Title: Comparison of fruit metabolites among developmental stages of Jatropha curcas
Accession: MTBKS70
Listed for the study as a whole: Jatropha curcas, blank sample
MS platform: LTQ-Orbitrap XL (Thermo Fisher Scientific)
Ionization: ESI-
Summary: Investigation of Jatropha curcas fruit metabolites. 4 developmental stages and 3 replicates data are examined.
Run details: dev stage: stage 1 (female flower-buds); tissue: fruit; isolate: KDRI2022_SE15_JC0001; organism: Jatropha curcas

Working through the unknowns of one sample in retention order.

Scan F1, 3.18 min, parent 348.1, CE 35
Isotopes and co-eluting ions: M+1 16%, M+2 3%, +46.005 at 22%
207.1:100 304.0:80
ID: [M-H]- of C16H19N3O4S; a weak lead is Ampicillin, CC1(C)SC2C(NC(=O)C(N)c3ccccc3)C(=O)N2C1C(=O)O or something close to it. This scan alone may not settle the call.
Chance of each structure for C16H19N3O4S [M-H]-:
  Ampicillin, CC1(C)SC2C(NC(=O)C(N)c3ccccc3)C(=O)N2C1C(=O)O 0.68
  Penicillin T, CC1(C)SC2C(NC(=O)Cc3ccc(N)cc3)C(=O)N2C1C(=O)O 0.03
  none of these 0.29

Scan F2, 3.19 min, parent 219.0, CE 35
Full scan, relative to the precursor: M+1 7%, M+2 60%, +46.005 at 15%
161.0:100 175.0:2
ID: Best ion formula, uncertain: C8H5Cl2O3-. This scan alone may not settle the call.

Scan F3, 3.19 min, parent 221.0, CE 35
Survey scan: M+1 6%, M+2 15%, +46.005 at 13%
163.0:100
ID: The ion is C8H5Cl2O3-. What was isolated is the M+2 isotope of that ion.

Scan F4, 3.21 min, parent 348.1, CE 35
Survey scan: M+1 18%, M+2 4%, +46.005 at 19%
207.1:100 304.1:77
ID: Best ion formula, uncertain: C16H18N3O4S-. This scan alone may not settle the call.

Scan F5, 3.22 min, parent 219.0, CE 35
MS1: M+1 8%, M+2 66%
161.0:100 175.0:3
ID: Likely 2,4-Dichlorophenoxyacetic acid, O=C(O)COc1ccc(Cl)cc1Cl (C8H6Cl2O3, [M-H]-).
Chance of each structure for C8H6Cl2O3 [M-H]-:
  2,4-Dichlorophenoxyacetic acid, O=C(O)COc1ccc(Cl)cc1Cl 0.79
  3,4-dichlorophenoxyacetic acid, O=C(O)COc1ccc(Cl)c(Cl)c1 0.03
  none of these 0.18

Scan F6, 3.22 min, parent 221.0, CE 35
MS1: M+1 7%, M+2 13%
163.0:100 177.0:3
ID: The ion is C8H5Cl2O3-. What was isolated is the M+2 isotope of that ion.

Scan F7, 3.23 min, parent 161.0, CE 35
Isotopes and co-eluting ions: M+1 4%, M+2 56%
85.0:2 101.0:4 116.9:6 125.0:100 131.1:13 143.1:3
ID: The ion is C6H3Cl2O-. May be an in-source fragment.

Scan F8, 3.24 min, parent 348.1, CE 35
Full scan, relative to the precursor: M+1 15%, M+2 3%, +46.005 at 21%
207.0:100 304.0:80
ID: [M-H]- of C16H19N3O4S; a weak lead is Ampicillin, CC1(C)SC2C(NC(=O)C(N)c3ccccc3)C(=O)N2C1C(=O)O or something close to it. This scan alone may not settle the call.
Chance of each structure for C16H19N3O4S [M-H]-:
  Ampicillin, CC1(C)SC2C(NC(=O)C(N)c3ccccc3)C(=O)N2C1C(=O)O 0.68
  Penicillin T, CC1(C)SC2C(NC(=O)Cc3ccc(N)cc3)C(=O)N2C1C(=O)O 0.03
  none of these 0.29

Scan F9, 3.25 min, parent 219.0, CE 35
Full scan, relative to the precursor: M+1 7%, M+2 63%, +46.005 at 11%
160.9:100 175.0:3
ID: Best ion formula, uncertain: C8H5Cl2O3-.

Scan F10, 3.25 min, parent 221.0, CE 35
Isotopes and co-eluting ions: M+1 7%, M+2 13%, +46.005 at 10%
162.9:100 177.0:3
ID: The ion is C8H5Cl2O3-. What was isolated is the M+2 isotope of that ion.

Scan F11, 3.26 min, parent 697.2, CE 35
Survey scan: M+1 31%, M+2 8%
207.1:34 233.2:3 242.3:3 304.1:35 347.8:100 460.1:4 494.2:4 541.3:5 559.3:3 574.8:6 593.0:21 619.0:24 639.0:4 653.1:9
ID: Best ion formula, uncertain: C32H37N6O8S2-. Another ion of the same compound would help confirm this.

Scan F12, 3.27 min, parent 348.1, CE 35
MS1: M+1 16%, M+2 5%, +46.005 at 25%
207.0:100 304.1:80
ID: [M-H]- of C16H19N3O4S; a weak lead is Ampicillin, CC1(C)SC2C(NC(=O)C(N)c3ccccc3)C(=O)N2C1C(=O)O or something close to it. This scan alone may not settle the call.
Chance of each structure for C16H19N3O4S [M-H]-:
  Ampicillin, CC1(C)SC2C(NC(=O)C(N)c3ccccc3)C(=O)N2C1C(=O)O 0.68
  Penicillin T, CC1(C)SC2C(NC(=O)Cc3ccc(N)cc3)C(=O)N2C1C(=O)O 0.03
  none of these 0.29

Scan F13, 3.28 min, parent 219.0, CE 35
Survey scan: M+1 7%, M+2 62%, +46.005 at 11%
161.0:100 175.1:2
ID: The ion is C8H5Cl2O3-. This scan alone may not settle the call.

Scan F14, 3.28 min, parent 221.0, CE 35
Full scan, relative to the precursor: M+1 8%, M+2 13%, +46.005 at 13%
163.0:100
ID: Best ion formula, uncertain: C8H5Cl2O3-. What was isolated is the M+2 isotope of that ion.

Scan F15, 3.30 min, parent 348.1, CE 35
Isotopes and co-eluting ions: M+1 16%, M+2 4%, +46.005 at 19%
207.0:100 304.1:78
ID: [M-H]- of C16H19N3O4S; a weak lead is Ampicillin, CC1(C)SC2C(NC(=O)C(N)c3ccccc3)C(=O)N2C1C(=O)O or something close to it. This scan alone may not settle the call.
Chance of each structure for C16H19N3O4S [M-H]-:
  Ampicillin, CC1(C)SC2C(NC(=O)C(N)c3ccccc3)C(=O)N2C1C(=O)O 0.68
  Penicillin T, CC1(C)SC2C(NC(=O)Cc3ccc(N)cc3)C(=O)N2C1C(=O)O 0.03
  none of these 0.29

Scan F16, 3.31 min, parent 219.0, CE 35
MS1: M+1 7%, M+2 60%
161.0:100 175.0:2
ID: The ion is C8H5Cl2O3-. This scan alone may not settle the call.

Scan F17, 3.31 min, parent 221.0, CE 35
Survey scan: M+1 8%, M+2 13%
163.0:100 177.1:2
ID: Best ion formula, uncertain: C8H5Cl2O3-. What was isolated is the M+2 isotope of that ion.

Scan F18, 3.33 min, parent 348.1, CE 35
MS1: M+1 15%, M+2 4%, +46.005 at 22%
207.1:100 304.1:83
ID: [M-H]- of C16H19N3O4S; a weak lead is Ampicillin, CC1(C)SC2C(NC(=O)C(N)c3ccccc3)C(=O)N2C1C(=O)O or something close to it. This scan alone may not settle the call.
Chance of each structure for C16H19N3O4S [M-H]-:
  Ampicillin, CC1(C)SC2C(NC(=O)C(N)c3ccccc3)C(=O)N2C1C(=O)O 0.68
  Penicillin T, CC1(C)SC2C(NC(=O)Cc3ccc(N)cc3)C(=O)N2C1C(=O)O 0.03
  none of these 0.29

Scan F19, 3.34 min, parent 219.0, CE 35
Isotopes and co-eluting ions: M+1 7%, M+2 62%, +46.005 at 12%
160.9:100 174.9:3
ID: The ion is C8H5Cl2O3-. This scan alone may not settle the call.

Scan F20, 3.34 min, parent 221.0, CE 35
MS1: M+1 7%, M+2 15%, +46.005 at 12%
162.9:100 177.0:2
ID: Best ion formula, uncertain: C8H5Cl2O3-. What was isolated is the M+2 isotope of that ion.

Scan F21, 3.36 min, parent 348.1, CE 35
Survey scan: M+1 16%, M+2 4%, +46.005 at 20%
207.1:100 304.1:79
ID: [M-H]- of C16H19N3O4S; a weak lead is Ampicillin, CC1(C)SC2C(NC(=O)C(N)c3ccccc3)C(=O)N2C1C(=O)O or something close to it. This scan alone may not settle the call.
Chance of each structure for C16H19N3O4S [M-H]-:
  Ampicillin, CC1(C)SC2C(NC(=O)C(N)c3ccccc3)C(=O)N2C1C(=O)O 0.68
  Penicillin T, CC1(C)SC2C(NC(=O)Cc3ccc(N)cc3)C(=O)N2C1C(=O)O 0.03
  none of these 0.29

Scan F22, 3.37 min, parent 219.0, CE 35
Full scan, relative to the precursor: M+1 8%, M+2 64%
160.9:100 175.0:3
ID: The ion is C8H5Cl2O3-. This scan alone may not settle the call.

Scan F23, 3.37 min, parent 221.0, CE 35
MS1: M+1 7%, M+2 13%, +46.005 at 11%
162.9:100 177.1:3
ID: Best ion formula, uncertain: C8H5Cl2O3-. What was isolated is the M+2 isotope of that ion.

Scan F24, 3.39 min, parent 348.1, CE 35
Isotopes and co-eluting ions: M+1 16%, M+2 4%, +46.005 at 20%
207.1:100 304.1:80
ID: [M-H]- of C16H19N3O4S; a weak lead is Ampicillin, CC1(C)SC2C(NC(=O)C(N)c3ccccc3)C(=O)N2C1C(=O)O or something close to it. This scan alone may not settle the call.
Chance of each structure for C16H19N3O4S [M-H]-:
  Ampicillin, CC1(C)SC2C(NC(=O)C(N)c3ccccc3)C(=O)N2C1C(=O)O 0.68
  Penicillin T, CC1(C)SC2C(NC(=O)Cc3ccc(N)cc3)C(=O)N2C1C(=O)O 0.03
  none of these 0.29

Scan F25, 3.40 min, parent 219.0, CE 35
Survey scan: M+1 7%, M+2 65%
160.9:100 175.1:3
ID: Best ion formula, uncertain: C8H5Cl2O3-.

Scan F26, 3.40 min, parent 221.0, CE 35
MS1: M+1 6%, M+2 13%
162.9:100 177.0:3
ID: Best ion formula, uncertain: C8H5Cl2O3-. What was isolated is the M+2 isotope of that ion.

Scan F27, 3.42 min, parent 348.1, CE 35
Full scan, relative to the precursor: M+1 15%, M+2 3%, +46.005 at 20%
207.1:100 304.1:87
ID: Best ion formula, uncertain: C16H18N3O4S-. This scan alone may not settle the call.

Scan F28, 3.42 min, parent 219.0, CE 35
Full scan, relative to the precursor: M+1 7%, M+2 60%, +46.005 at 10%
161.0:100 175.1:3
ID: Best ion formula, uncertain: C8H5Cl2O3-.

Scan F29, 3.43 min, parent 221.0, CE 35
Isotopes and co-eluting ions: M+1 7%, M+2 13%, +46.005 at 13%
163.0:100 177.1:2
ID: Best ion formula, uncertain: C8H5Cl2O3-. What was isolated is the M+2 isotope of that ion.
